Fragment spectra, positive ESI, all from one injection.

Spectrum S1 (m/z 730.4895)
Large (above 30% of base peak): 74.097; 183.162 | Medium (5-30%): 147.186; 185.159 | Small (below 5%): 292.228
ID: Formula candidates: C42H68NO9+ (score 0.62, explains 64%). Top candidate: [M+H]+ of C42H67NO9. Under C42H68NO9+: main product ions: 292.228 C18H30NO2+, 74.097 C4H12N+. Eluted at 189 s.

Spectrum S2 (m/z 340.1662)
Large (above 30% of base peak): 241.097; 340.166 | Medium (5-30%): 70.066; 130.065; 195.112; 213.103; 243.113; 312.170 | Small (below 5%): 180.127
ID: Ion formula probably C19H22N3O3+. Eluted at 189 s.
Assigned peaks: 70.066 C4H8N+ | 130.065 C9H8N+ | 213.103 C13H13N2O+ | 241.097 C14H13N2O2+ (loss of C5H9NO) | 243.113 C14H15N2O2+ (loss of C5H7NO) | 340.166 C19H22N3O3+ (precursor)

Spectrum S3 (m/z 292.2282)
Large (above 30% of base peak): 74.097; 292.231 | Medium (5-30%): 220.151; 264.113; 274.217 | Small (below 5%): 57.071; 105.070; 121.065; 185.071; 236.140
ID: Ion formula probably C18H30NO2+. Eluted at 190 s.
Assigned peaks: 74.097 C4H12N+ | 105.070 C8H9+ | 121.065 C8H9O+ | 274.217 C18H28NO+ (loss of H2O) | 292.231 C18H30NO2+ (precursor)

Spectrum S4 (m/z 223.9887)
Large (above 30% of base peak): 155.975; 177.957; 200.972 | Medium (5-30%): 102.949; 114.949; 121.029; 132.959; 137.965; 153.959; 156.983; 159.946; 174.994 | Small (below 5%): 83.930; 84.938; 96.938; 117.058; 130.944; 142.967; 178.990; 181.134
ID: Reads as inorganic or metal-containing ion. Eluted at 192 s.

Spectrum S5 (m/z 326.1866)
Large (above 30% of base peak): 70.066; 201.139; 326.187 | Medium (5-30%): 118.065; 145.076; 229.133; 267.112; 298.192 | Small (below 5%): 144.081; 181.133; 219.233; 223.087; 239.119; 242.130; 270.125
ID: C19H24N3O2+; most likely C19H23N3O2 as [M+H]+. No structure assigned. Class: Carboxylic acids and derivatives. Eluted at 192 s.
Candidates for C19H23N3O2 [M+H]+, with the chance of each: 0.13 CC(C)CC1(c2c[nH]c3ccccc23)NC(=O)C2CCCN2C1=O | 0.87 other
Assigned peaks: 70.066 C4H8N+ | 118.065 C8H8N+ | 144.081 C10H10N+ | 145.076 C9H9N2+ | 201.139 C13H17N2+ | 229.133 C14H17N2O+ (loss of C5H7NO) | 298.192 C18H24N3O+ (loss of CO) | 326.187 C19H24N3O2+ (precursor)

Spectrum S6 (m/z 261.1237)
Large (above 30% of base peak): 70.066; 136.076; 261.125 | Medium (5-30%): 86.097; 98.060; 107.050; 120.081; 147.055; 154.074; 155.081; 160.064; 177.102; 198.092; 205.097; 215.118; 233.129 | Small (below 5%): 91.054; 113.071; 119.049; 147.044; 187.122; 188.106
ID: Likely cyclo(tyrosyl-prolyl), O=C1NC(Cc2ccc(O)cc2)C(=O)N2CCCC12 or a close isomer (C14H16N2O3, [M+H]+). Eluted at 193 s.
Candidates for C14H16N2O3 [M+H]+, with the chance of each: 0.85 cyclo(tyrosyl-prolyl), O=C1NC(Cc2ccc(O)cc2)C(=O)N2CCCC12 | 0.15 other
Assigned peaks: 70.066 C4H8N+ | 86.097 C5H12N+ | 98.060 C5H8NO+ | 107.050 C7H7O+ | 120.081 C8H10N+ | 136.076 C8H10NO+ | 147.044 C9H7O2+ | 147.055 C8H7N2O+ | 154.074 C7H10N2O2+• | 155.081 C7H11N2O2+ | 177.102 C10H13N2O+ (loss of C4H4O2) | 198.092 C13H12NO+ (loss of CH5NO2) | 205.097 C11H13N2O2+ (loss of C3H4O) | 215.118 C13H15N2O+ (loss of CH2O2) | 233.129 C13H17N2O2+ (loss of CO) | 261.125 C14H17N2O3+ (precursor)

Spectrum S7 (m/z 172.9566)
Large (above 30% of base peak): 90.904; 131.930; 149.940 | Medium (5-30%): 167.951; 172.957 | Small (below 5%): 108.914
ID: Reads as inorganic or metal-containing ion. Eluted at 194 s.

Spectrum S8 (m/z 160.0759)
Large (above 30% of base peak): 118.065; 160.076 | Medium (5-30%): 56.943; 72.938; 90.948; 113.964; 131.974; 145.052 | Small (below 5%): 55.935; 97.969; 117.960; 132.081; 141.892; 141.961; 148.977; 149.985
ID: Likely Indole-3-acetaldehyde, O=CCc1c[nH]c2ccccc12 or a close isomer (C10H9NO, [M+H]+). Eluted at 195 s.

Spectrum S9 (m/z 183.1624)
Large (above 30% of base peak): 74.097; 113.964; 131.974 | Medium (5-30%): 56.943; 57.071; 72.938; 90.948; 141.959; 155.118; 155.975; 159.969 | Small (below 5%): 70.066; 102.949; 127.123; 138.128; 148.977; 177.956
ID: By mass alone: 74.097 C4H12N+. Eluted at 195 s.

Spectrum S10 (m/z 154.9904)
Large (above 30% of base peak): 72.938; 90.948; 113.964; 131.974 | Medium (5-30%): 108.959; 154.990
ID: Reads as inorganic or metal-containing ion. Eluted at 196 s.

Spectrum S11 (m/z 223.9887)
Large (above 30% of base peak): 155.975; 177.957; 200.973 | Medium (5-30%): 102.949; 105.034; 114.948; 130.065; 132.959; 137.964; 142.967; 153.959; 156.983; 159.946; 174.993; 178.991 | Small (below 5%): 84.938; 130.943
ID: Reads as inorganic or metal-containing ion. Eluted at 197 s.

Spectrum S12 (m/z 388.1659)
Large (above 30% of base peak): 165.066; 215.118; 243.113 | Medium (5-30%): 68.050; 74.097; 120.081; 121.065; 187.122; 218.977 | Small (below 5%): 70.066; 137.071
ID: C23H22N3O3+; most likely C23H21N3O3 as [M+H]+. No structure assigned. Eluted at 198 s.
Assigned peaks: 68.050 C4H6N+ | 74.097 C4H12N+ | 120.081 C8H10N+ | 121.065 C8H9O+ | 165.066 C8H9N2O2+ | 187.122 C12H15N2+ | 215.118 C13H15N2O+ | 243.113 C14H15N2O2+

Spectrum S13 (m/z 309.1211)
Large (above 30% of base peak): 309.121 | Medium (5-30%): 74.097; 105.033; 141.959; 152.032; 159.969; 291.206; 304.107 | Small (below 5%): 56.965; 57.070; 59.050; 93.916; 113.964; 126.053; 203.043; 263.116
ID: Mass differences fit CH2O2 to 263.116. By mass alone: 105.033 C7H5O+, 57.070 C4H9+. Eluted at 200 s.

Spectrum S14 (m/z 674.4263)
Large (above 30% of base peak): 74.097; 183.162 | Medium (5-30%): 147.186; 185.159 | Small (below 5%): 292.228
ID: Formula candidates: C38H60NO9+ (score 0.37, explains 60%). By mass alone: 74.097 C4H12N+. Eluted at 201 s.

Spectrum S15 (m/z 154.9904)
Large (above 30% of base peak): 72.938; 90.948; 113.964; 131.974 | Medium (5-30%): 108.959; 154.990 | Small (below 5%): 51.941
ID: Reads as inorganic or metal-containing ion. Eluted at 202 s.

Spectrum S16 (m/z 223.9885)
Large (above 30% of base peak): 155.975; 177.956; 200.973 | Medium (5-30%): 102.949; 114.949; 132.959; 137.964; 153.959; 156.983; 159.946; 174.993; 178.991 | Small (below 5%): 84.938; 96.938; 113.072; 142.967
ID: Reads as inorganic or metal-containing ion. Eluted at 204 s.

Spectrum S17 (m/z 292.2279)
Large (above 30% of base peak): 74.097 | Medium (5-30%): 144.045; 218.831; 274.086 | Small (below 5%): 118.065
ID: Ion formula probably C18H30NO2+. This scan alone may not settle the call. Eluted at 204 s.
Assigned peaks: 74.097 C4H12N+

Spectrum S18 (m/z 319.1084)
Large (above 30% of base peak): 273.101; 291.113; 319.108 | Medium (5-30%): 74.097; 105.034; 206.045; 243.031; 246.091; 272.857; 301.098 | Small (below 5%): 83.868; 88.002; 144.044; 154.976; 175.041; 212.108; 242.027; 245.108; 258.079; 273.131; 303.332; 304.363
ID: Ion formula probably C19H15N2O3+. Eluted at 205 s.

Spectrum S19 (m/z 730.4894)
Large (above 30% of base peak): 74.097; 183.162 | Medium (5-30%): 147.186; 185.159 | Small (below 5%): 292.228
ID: Formula candidates: C42H68NO9+ (score 0.62, explains 62%). Top candidate: [M+H]+ of C42H67NO9. Under C42H68NO9+: fragments: 292.228 C18H30NO2+, 74.097 C4H12N+. Eluted at 206 s.

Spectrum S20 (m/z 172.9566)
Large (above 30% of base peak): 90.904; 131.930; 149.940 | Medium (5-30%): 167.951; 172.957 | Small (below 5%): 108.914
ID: Reads as inorganic or metal-containing ion. Eluted at 207 s.

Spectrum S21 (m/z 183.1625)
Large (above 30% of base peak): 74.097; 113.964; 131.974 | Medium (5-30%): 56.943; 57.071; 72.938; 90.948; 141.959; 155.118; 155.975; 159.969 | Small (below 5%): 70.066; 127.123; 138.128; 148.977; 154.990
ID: By mass alone: 74.097 C4H12N+. Eluted at 208 s.

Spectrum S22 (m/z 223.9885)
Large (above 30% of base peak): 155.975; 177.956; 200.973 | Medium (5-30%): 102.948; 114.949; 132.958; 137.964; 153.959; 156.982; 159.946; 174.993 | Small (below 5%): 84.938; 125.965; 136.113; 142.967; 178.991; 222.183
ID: Reads as inorganic or metal-containing ion. Eluted at 210 s.

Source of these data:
Species: Bacillus subtilis
Treatment: untreated control
Data set: ChemProp2-Xenobiotic Metabolism
Tags: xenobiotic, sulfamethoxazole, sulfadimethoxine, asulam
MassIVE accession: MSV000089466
